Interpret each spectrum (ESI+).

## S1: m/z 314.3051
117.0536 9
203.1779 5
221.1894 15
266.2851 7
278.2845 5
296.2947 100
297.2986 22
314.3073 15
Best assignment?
Ion formula C19H40NO2+; adduct and structure open. This scan alone may not settle the call. tR 352 s.
Peaks:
  266.2851 C18H36N+ loss of CH4O2
  278.2845 C19H36N+ loss of 2 H2O
  296.2947 C19H38NO+ loss of H2O
  314.3073 C19H40NO2+ (precursor)

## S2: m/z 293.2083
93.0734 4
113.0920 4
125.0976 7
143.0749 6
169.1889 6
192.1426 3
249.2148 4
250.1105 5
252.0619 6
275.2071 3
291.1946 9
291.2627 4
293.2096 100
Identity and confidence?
Ion formula C18H29O3+; adduct and structure open. This scan alone may not settle the call. tR 352 s.

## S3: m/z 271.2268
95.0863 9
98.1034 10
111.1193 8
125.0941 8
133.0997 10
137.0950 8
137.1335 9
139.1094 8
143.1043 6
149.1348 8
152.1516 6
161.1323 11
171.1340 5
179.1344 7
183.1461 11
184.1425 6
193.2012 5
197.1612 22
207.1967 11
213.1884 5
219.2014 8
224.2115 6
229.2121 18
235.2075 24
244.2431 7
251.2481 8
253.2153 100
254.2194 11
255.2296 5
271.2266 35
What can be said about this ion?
Likely formula C16H30O3 ([M+H]+, ion C16H31O3+). tR 352 s.
Chance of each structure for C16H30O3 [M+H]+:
  4% 8-Oxohexadecanoic acid, CCCCCCCCC(=O)CCCCCCC(=O)O
  4% 4-hydroxy-16-methyl-oxacyclohexadecan-2-one, CC1CCCCCCCCCCCC(O)CC(=O)O1
  3% 9-Oxohexadecanoic acid, CCCCCCCC(=O)CCCCCCCC(=O)O
  89% other
Peaks:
  95.0863 C7H11+
  137.0950 C9H13O+
  137.1335 C10H17+
  235.2075 C16H27O+ loss of 2 H2O
  253.2153 C16H29O2+ loss of H2O
  271.2266 C16H31O3+ (precursor)

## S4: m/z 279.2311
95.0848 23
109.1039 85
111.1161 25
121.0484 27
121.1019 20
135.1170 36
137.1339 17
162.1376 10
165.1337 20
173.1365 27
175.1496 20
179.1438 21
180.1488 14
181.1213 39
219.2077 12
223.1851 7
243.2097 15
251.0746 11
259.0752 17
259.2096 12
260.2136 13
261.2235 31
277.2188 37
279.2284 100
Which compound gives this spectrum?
Mass differences fit 2 H2O to 243.2097. Low-mass fragments fit 135.1170 C10H15+, 121.1019 C9H13+, 111.1161 C8H15+. tR 352 s.

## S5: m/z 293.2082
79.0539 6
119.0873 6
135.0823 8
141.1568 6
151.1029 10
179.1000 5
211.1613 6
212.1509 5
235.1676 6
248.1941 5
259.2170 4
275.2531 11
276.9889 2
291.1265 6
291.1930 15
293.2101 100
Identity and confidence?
Ion formula C18H29O3+; adduct and structure open. This scan alone may not settle the call. tR 354 s.

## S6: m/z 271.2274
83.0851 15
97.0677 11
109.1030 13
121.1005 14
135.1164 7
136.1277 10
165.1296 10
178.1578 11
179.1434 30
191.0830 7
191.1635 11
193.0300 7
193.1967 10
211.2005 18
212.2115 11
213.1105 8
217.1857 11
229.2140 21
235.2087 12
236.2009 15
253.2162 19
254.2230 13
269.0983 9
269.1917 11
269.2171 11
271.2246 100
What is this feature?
Ion formula C16H31O3+; adduct and structure open. This scan alone may not settle the call. tR 354 s.

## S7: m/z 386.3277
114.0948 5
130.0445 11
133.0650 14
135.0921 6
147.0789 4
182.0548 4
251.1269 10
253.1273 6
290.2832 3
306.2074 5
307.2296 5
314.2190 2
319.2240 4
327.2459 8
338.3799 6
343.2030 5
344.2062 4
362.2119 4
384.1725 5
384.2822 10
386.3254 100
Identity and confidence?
Ion formula probably C22H44NO4+. This scan alone may not settle the call. tR 354 s.

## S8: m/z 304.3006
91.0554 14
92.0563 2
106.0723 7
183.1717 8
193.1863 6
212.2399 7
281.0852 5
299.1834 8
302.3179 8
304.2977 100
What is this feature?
Ion formula probably C21H38N+. tR 355 s.

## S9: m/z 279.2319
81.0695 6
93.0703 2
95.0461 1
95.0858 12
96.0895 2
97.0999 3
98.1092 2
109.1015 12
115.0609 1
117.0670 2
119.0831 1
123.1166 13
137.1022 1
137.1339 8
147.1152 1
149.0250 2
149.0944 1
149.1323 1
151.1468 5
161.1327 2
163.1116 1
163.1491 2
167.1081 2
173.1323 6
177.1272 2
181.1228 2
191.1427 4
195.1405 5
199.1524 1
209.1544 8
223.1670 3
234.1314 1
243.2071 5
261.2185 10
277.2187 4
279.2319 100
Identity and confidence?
Ion formula C18H31O2+; adduct and structure open. Likely class: Fatty Acyls. tR 356 s.
Peaks:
  81.0695 C6H9+
  93.0703 C7H9+
  95.0858 C7H11+
  97.0999 C7H13+
  109.1015 C8H13+
  123.1166 C9H15+
  149.1323 C11H17+
  151.1468 C11H19+
  161.1327 C12H17+
  163.1116 C11H15O+
  163.1491 C12H19+
  177.1272 C12H17O+
  181.1228 C11H17O2+ loss of C7H14
  191.1427 C13H19O+ loss of C5H12O
  209.1544 C13H21O2+ loss of C5H10
  279.2319 C18H31O2+ (precursor)

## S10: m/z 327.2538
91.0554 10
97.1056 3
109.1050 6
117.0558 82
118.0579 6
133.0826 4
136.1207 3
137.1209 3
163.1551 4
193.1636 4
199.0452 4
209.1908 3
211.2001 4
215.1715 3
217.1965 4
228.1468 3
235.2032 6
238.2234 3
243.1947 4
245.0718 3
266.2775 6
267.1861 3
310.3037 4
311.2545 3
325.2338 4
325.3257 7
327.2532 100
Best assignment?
Likely formula C19H34O4 ([M+H]+, ion C19H35O4+). This scan alone may not settle the call. tR 357 s.
Peaks:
  91.0554 C7H7+
  117.0558 C5H9O3+
  209.1908 C14H25O+
  217.1965 C16H25+
  243.1947 C14H27O3+ loss of C5H8O
  327.2532 C19H35O4+ (precursor)

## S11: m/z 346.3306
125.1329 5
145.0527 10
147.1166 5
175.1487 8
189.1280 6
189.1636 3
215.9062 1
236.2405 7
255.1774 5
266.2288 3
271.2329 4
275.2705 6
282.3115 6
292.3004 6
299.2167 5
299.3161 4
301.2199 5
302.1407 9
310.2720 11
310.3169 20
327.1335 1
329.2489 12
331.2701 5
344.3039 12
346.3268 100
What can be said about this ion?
Mass differences fit 3 H2O to 292.3004. Low-mass fragments fit 125.1329 C9H17+. tR 358 s.

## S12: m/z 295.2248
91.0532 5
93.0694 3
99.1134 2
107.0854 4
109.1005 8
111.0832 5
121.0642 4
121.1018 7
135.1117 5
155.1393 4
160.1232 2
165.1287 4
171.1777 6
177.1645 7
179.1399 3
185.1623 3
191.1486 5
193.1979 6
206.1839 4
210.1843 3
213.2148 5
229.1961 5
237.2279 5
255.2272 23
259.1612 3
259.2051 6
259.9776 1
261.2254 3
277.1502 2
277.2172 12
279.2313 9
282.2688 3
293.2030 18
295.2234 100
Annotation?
Mass differences fit 2 H2O to 259.2051. Low-mass fragments fit 107.0854 C8H11+. tR 359 s.

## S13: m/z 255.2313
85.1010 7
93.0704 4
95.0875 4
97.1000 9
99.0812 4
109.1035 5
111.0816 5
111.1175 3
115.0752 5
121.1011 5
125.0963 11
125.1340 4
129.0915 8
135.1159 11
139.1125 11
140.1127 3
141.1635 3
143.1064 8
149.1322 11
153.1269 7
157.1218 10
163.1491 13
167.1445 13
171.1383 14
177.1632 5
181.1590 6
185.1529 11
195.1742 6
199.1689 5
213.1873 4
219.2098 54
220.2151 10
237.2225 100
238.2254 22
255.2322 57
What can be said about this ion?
Likely the lipid FA 16:1 (C16H30O2, [M+H]+). tR 359 s.
Peaks:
  85.1010 C6H13+
  97.1000 C7H13+
  111.0816 C7H11O+
  115.0752 C6H11O2+
  121.1011 C9H13+
  125.0963 C8H13O+
  129.0915 C7H13O2+
  135.1159 C10H15+
  139.1125 C9H15O+
  143.1064 C8H15O2+
  153.1269 C10H17O+
  157.1218 C9H17O2+ loss of C7H14
  171.1383 C10H19O2+ loss of C6H12
  177.1632 C13H21+ loss of C3H10O2
  181.1590 C12H21O+ loss of C4H10O
  185.1529 C11H21O2+ loss of C5H10
  195.1742 C13H23O+ loss of C3H8O
  199.1689 C12H23O2+ loss of C4H8
  219.2098 C16H27+ loss of 2 H2O
  237.2225 C16H29O+ loss of H2O
  255.2322 C16H31O2+ (precursor)

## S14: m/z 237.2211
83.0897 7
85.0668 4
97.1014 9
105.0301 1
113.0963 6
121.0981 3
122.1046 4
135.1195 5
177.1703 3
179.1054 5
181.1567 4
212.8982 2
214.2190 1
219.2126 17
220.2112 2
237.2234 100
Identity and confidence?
Ion formula C16H29O+; adduct and structure open. tR 360 s.

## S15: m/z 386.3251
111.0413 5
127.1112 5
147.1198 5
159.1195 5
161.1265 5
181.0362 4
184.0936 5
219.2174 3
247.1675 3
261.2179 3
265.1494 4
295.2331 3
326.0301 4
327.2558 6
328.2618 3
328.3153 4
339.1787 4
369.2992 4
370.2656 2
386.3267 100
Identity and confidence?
Ion formula probably C22H44NO4+. tR 360 s.

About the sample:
Source: Homo sapiens
Acquired on: maXis
Preparation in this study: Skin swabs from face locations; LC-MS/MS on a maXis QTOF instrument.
Material: facial skin swab
Treatment: Colgate facial cleanser
Time: day 14, 4 hours after use
Dataset: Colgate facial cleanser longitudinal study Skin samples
Tags: Facial cleanser, skin, temporal
